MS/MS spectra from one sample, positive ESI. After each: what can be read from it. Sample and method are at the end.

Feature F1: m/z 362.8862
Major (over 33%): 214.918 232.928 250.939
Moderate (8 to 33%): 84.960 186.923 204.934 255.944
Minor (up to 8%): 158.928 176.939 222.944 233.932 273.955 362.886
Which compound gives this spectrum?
Reads as inorganic or metal-containing ion. (p = 0.80). Elutes at 0.6 min.

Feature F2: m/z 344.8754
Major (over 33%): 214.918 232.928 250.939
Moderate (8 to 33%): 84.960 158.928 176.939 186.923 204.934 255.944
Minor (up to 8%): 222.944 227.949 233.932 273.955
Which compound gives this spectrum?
Reads as inorganic or metal-containing ion. (p = 0.80). Elutes at 0.6 min.

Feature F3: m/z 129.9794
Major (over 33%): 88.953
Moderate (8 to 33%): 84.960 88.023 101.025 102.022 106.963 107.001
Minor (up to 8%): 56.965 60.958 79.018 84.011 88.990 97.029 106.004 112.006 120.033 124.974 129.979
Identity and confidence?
Likely nickel adduct ion: NiC3H6NO+. (p = 0.81). Elutes at 0.5 min.

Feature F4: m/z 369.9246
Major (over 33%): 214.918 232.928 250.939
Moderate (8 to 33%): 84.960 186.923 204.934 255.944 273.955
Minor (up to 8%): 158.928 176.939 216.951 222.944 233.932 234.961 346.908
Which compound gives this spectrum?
Reads as inorganic or metal-containing ion. (p = 0.80). Elutes at 0.6 min.

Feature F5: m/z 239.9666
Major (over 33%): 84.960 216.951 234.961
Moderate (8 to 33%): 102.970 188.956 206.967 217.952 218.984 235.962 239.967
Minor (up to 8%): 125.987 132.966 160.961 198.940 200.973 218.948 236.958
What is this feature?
Reads as inorganic or metal-containing ion. (p = 0.80). Elutes at 0.6 min.

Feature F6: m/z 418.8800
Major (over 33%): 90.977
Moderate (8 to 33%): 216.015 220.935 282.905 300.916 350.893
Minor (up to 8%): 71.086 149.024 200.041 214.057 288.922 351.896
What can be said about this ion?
Reads as inorganic or metal-containing ion. (p = 0.80). Elutes at 0.6 min.

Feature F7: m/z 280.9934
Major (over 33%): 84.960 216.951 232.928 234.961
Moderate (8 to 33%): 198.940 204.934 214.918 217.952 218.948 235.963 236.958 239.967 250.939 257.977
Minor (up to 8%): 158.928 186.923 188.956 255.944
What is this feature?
Reads as inorganic or metal-containing ion. (p = 0.80). Elutes at 0.6 min.

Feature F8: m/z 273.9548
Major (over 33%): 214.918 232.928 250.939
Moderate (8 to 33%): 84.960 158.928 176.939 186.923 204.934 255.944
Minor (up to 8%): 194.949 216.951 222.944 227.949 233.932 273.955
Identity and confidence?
Reads as inorganic or metal-containing ion. (p = 0.80). Elutes at 0.6 min.

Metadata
Sample origin: Rattus norvegicus
MS platform: Q Exactive
Sex: male
Time: baseline
Title: Nicotine Feeding Response Metabolomics
Repository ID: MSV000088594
